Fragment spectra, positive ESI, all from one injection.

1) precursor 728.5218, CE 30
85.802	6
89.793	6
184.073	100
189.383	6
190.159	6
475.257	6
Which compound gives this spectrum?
Likely formula C40H74NO8P ([M+H]+, ion C40H75NO8P+). RT = 8.2 min.
Annotated peaks: 184.073 C5H15NO4P+; 190.159 C13H20N+

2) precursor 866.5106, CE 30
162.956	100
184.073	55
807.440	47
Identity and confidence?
Tentatively the lipid PC 40:9 (C48H78NO8P, [M+K]+). This ion alone may not settle the call. RT = 7.7 min.
Annotated peaks: 162.956 C2H5KO4P+

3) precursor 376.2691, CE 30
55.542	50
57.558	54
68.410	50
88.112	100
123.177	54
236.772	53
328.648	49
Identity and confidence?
The ion is C19H38NO6+. This scan alone may not settle the call. Much of the strong signal is not assigned to this ion. The spectrum may be mixed. RT = 7.6 min

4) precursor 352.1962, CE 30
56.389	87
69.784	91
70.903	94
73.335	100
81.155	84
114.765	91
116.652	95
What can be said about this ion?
Ion formula probably C15H30NO8+. This ion alone may not settle the call. Much of the strong signal is not assigned to this ion. RT = 8.0 min

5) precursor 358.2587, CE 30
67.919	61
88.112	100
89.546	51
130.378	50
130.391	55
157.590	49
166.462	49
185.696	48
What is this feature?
Ion formula probably C19H36NO5+. This ion alone may not settle the call. Much of the strong signal is not assigned to this ion. The spectrum may be mixed. RT = 7.8 min

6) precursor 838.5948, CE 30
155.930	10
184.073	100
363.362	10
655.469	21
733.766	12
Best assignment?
Likely the lipid PS O-41:5 (C47H84NO9P, [M+H]+). RT = 8.1 min.
Annotated peaks: 184.073 C5H15NO4P+; 363.362 C25H47O+; 655.469 C37H68O7P+

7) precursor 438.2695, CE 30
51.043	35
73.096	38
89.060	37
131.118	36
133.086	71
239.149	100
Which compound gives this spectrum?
Ion formula probably C20H40NO9+. This spectrum alone may not be enough to confirm it. The spectrum may be mixed. RT = 8.3 min.
Annotated peaks: 89.060 C4H9O2+; 133.086 C6H13O3+; 239.149 C10H23O6+

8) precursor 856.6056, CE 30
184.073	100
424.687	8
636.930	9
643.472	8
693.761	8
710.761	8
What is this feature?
Tentatively the lipid PS 41:3 (C47H86NO10P, [M+H]+). RT = 8.0 min.
Annotated peaks: 184.073 C5H15NO4P+

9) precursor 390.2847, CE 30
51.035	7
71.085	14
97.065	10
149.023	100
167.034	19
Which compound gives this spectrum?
Ion formula probably C20H40NO6+. This ion alone may not settle the call. The spectrum may be mixed. RT = 7.9 min.
Annotated peaks: 71.085 C5H11+; 97.065 C6H9O+; 149.023 C8H5O3+; 167.034 C8H7O4+

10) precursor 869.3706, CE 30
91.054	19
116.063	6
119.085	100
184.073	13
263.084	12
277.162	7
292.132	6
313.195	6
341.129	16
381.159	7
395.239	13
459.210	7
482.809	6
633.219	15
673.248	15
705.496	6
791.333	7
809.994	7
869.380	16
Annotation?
Likely formula C53H58O7P2 ([M+H]+, ion C53H59O7P2+). RT = 7.6 min.
Annotated peaks: 91.054 C7H7+; 119.085 C9H11+; 184.073 C9H12O4+•; 263.084 C14H16O3P+; 313.195 C24H25+; 341.129 C20H22O3P+; 381.159 C16H31O6P2+; 459.210 C36H27+; 633.219 C42H34O4P+; 869.380 C53H59O7P2+ (precursor)
Chance of each structure for C53H58O7P2 [M+H]+: CC(C)(c1ccccc1)c1ccc(OP2OCC3(CO2)COP(=O)(Oc2ccc(C(C)(C)c4ccccc4)cc2C(C)(C)c2ccccc2)OC3)c(C(C)(C)c2ccccc2)c1 (in silico): 15%; something else: 85%

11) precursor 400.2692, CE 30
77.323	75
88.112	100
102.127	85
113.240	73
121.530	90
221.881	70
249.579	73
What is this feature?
Ion formula probably C21H38NO6+. Much of the strong signal is not assigned to this ion. The spectrum may be mixed. RT = 8.3 min

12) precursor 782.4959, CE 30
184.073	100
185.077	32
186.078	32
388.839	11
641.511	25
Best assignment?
Ion formula probably C42H73NO10P+. The spectrum may be mixed. RT = 7.7 min.
Annotated peaks: 184.073 C5H15NO4P+; 641.511 C41H69O5+

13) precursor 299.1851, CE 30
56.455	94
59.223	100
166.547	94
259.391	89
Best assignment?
Ion formula probably C16H27O5+. This ion alone may not settle the call. Much of the strong signal is not assigned to this ion. The spectrum may be mixed. RT = 8.1 min

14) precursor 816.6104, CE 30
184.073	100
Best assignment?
Ion formula probably C45H87NO9P+. The spectrum may be mixed. RT = 7.5 min.
Annotated peaks: 184.073 C5H15NO4P+

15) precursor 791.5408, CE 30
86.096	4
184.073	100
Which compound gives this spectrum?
[M+H]+ of C45H76NO8P; a weak lead is CCC=CCC=CCC=CCCCCCCCC(=O)OCC(COP(=O)(O)OCCN(C)C)OC(=O)CCCC=CCC=CCC=CCC=CCCCCC or something close to it. Likely class: Glycerophospholipids. What was isolated is the M+1 isotope of that ion. RT = 8.2 min

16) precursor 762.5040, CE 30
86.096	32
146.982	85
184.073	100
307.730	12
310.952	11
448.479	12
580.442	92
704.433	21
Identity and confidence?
Ion formula probably C41H74NNaO8P+. This scan alone may not settle the call. RT = 7.4 min.
Annotated peaks: 86.096 C5H12N+; 146.982 C2H5NaO4P+

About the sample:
Instrument: Thermo Orbitrap ID-X Tribrid
Method: positive mode lipidomics, C18
Run type: pooled QC
Sample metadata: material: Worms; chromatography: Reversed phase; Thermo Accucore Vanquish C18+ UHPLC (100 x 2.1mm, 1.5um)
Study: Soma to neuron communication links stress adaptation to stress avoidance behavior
